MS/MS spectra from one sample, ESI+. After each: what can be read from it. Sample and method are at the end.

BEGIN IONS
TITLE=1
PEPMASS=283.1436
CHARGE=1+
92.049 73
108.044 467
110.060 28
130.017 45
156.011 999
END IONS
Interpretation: Ion formula C17H19N2O2+; adduct and structure open. A better scan would help confirm this. Some main peaks are unassigned, so the spectrum may be mixed. Observed at 135 s.

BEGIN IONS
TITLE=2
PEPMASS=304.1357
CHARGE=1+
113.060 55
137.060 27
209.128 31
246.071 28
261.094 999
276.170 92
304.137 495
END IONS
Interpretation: By mass alone: 113.060 C6H9O2+. Tentative formulas, best first: C17H22NO2S+ (62% of fragment height). Observed at 145 s.

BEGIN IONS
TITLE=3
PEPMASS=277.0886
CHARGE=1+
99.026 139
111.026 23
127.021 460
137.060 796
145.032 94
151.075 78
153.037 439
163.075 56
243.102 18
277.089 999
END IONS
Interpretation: Tentative formulas, best first: C15H17O3S+ (89% of fragment height). If C15H17O3S+: fragments: 163.075 C10H11O2+, 153.037 C8H9OS+, 151.075 C9H11O2+, 145.032 C6H9O2S+, 137.060 C8H9O2+, 127.021 C6H7OS+, 99.026 C5H7S+. Observed at 196 s.

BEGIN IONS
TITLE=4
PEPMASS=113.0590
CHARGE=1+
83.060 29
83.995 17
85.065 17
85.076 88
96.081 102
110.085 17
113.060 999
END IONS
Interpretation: Best ion formula, uncertain: C6H9O2+. May be an in-source fragment. Observed at 288 s.

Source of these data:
Organism or sample type: Homo sapiens
Acquired on: Q Exactive
Clinical group: no disease reported
Method: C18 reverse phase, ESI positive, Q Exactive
Extract: methanol-water (1:1)
Material: tooth powder
Study: phase2 1000 teeth
Keywords: Teeth, Stains
Accession: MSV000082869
